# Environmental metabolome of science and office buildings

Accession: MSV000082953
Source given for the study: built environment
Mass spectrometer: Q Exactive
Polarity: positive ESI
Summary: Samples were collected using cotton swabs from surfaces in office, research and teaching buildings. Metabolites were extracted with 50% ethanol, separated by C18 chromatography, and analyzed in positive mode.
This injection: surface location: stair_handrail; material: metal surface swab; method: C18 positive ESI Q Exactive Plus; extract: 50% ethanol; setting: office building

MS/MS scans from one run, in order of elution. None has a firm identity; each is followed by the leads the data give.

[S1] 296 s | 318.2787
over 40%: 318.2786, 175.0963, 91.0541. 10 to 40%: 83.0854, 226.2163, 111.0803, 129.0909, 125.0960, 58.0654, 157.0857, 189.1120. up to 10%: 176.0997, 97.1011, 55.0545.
Ion C21H36NO+, likely [M]+ of C21H36NO; structure open.
Possible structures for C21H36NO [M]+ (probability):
CC(=O)CCCCCCCCCC[N+](C)(C)Cc1ccccc1 (in silico) (22%)
something else (78%)

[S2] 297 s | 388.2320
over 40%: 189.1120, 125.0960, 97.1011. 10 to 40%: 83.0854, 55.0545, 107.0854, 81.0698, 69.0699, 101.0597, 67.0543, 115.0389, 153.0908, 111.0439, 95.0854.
Ion C19H34NO7+, likely [M+H]+ of C19H33NO7; structure open. This scan alone may not settle the call.
Possible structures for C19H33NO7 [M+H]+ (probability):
O=C(O)CCCCC(=O)OCCCCCCCCCCC(=O)NCC(=O)O (in silico) (11%)
something else (89%)

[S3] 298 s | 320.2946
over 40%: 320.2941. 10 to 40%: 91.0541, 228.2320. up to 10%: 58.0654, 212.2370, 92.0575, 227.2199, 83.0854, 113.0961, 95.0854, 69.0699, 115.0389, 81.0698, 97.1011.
Ion C21H38NO+, likely [M]+ of C21H38NO; structure open.
Possible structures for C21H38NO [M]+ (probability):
benzyl-(12-hydroxydodecyl)-dimethylazanium, C[N+](C)(CCCCCCCCCCCCO)Cc1ccccc1 (30%)
benzyl-(2-hydroxydodecyl)-dimethylazanium, CCCCCCCCCCC(O)C[N+](C)(C)Cc1ccccc1 (12%)
benzyl-(11-hydroxydodecyl)-dimethylazanium, CC(O)CCCCCCCCCC[N+](C)(C)Cc1ccccc1 (10%)
something else (48%)

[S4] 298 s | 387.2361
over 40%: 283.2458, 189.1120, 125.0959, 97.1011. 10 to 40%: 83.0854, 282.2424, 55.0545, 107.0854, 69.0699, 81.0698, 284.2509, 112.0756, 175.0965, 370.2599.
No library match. Formula: undetermined. Small ions: 125.0959 C8H13O+, 107.0854 C8H11+, 97.1011 C7H13+, 83.0854 C6H11+, 55.0545 C4H7+.

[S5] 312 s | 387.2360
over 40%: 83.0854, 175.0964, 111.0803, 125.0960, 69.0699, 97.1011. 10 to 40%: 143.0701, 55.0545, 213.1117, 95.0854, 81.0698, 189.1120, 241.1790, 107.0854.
Ion formula probably C20H35O7+.

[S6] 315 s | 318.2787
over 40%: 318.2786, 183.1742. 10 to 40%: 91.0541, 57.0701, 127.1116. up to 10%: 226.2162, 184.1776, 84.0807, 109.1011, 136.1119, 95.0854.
Ion C21H36NO+, likely [M]+ of C21H36NO; structure open.
Possible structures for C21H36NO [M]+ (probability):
CCCCCCCC(=O)CCCC[N+](C)(C)Cc1ccccc1 (in silico) (19%)
something else (81%)

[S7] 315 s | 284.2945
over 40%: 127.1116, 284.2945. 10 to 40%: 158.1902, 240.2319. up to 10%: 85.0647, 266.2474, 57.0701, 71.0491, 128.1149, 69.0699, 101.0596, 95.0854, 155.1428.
Ion C18H38NO+, likely [M+H]+ of C18H37NO; structure open.

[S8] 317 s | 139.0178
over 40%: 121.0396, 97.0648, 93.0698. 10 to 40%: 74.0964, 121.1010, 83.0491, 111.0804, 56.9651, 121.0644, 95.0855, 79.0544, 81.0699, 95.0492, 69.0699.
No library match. Formula: undetermined.

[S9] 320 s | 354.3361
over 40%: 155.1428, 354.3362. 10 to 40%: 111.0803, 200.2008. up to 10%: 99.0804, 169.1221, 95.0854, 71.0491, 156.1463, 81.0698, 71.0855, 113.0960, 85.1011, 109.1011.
Main product ions: 200.2008 C12H26NO+, 155.1428 C10H19O+, 111.0803 C7H11O+, 99.0804 C6H11O+. Ion formula probably C22H44NO2+.

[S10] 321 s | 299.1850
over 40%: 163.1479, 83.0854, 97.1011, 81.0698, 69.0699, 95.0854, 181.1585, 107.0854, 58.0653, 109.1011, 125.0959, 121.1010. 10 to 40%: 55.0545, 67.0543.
Peaks explained: 163.1479 C12H19+, 83.0854 C6H11+. Ion formula probably C16H27O5+.

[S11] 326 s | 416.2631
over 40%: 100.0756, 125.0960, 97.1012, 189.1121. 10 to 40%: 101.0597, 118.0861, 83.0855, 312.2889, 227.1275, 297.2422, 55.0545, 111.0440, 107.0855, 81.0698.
Ion C21H38NO7+, likely [M+H]+ of C21H37NO7; structure open. This scan alone may not settle the call.

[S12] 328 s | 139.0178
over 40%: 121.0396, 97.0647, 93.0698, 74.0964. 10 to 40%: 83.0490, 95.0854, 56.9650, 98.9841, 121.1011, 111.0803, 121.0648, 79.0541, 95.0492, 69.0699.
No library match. Formula: undetermined.

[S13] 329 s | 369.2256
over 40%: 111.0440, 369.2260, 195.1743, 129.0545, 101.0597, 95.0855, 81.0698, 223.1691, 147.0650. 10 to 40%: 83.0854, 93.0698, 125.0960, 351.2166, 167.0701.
Peaks explained: 195.1743 C13H23O+, 129.0545 C6H9O3+, 111.0440 C6H7O2+. Ion formula probably C20H33O6+.

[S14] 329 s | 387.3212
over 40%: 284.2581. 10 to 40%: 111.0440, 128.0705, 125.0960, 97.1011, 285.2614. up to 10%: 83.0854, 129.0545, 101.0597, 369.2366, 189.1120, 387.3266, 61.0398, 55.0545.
Peaks explained: 284.2581 C17H34NO2+, 128.0705 C6H10NO2+, 111.0440 C6H7O2+. Ion formula probably C21H43N2O4+.

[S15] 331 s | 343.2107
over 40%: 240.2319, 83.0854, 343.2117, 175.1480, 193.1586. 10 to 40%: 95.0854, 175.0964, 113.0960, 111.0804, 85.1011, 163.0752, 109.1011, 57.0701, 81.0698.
Ion formula probably C18H31O6+. This scan alone may not settle the call.

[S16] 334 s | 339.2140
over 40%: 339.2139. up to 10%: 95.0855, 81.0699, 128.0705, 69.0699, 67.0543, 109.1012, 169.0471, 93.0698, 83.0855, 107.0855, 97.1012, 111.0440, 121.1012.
Ion C17H32NaO5+, likely [M+Na]+ of C17H32O5; structure open.

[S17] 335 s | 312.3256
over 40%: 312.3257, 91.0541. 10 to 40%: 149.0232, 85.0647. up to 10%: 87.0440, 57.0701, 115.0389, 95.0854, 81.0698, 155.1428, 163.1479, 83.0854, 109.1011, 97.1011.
Ion formula probably C20H42NO+. This scan alone may not settle the call.

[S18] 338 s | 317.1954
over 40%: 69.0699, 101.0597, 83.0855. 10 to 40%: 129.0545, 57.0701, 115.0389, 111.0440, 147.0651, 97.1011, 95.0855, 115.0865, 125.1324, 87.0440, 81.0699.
Peaks explained: 129.0545 C6H9O3+, 115.0389 C5H7O3+, 101.0597 C5H9O2+, 83.0855 C6H11+, 69.0699 C5H9+, 57.0701 C4H9+. Ion formula probably C16H29O6+.

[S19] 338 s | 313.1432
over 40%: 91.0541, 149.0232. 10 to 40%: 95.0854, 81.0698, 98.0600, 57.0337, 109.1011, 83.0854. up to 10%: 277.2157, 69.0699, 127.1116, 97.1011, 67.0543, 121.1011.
[M+H]+ of C19H20O4; probably Benzyl butyl phthalate, CCCCOC(=O)c1ccccc1C(=O)OCc1ccccc1 or a near isomer. Class: Benzene and substituted derivatives.
Possible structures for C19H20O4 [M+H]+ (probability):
Benzyl butyl phthalate, CCCCOC(=O)c1ccccc1C(=O)OCc1ccccc1 (17%)
something else (83%)

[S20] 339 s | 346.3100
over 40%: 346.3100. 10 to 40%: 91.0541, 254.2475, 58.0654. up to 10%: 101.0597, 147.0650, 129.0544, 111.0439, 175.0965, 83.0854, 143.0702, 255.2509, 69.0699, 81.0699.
[M]+ of C23H40NO; a weak lead is CC(=O)CCCCCCCCCCCC[N+](C)(C)Cc1ccccc1 or something close to it.
Possible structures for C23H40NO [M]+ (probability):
CC(=O)CCCCCCCCCCCC[N+](C)(C)Cc1ccccc1 (69%)
something else (31%)

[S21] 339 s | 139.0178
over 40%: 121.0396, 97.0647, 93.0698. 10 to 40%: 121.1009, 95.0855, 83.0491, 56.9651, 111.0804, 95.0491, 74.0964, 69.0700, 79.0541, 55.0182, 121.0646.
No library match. Formula: undetermined.

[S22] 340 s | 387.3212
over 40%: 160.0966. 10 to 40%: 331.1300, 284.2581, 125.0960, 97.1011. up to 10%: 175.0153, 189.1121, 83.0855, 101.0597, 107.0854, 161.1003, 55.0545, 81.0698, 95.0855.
Ion formula probably C21H43N2O4+. This scan alone may not settle the call.

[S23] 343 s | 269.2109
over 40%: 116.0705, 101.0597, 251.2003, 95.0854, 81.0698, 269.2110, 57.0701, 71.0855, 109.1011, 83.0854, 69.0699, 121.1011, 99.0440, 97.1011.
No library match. Formula: undetermined. Neutral losses: H2O to 251.2003. Small ions: 101.0597 C5H9O2+, 95.0854 C7H11+, 81.0698 C6H9+, 71.0855 C5H11+, 57.0701 C4H9+.

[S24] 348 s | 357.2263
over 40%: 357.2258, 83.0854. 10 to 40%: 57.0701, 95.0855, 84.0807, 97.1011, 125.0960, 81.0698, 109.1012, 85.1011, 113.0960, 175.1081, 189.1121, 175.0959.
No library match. Formula: undetermined. Small ions: 97.1011 C7H13+, 95.0855 C7H11+, 84.0807 C5H10N+, 83.0854 C6H11+, 57.0701 C4H9+. Often a marker: 84.0807 (lysine or pipecolate immonium); isomers are possible.

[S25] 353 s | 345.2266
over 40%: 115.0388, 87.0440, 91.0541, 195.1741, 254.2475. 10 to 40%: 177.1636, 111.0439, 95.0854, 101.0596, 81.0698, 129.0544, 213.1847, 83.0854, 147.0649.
Ion C18H33O6+, likely [M+H]+ of C18H32O6; structure open.

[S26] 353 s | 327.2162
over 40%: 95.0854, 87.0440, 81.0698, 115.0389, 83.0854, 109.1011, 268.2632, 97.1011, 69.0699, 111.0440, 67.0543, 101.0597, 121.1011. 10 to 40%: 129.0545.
Ion formula probably C18H31O5+.

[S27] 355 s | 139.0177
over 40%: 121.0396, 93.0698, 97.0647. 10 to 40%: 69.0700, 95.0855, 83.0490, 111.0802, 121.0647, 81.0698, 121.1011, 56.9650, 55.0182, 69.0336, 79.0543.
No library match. Formula: undetermined.

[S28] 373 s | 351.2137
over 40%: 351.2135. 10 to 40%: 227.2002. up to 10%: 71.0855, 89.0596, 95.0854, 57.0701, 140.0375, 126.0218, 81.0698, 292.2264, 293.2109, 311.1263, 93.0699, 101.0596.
Ion formula probably C18H32NaO5+. This scan alone may not settle the call.

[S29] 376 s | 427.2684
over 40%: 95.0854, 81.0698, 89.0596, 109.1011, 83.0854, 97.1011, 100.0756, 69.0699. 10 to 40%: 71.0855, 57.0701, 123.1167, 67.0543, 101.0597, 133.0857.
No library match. Formula: undetermined. Small ions: 109.1011 C8H13+, 95.0854 C7H11+, 89.0596 C4H9O2+, 83.0854 C6H11+, 81.0698 C6H9+. Often a marker: 89.0596 (polyethylene glycol unit); isomers are possible.
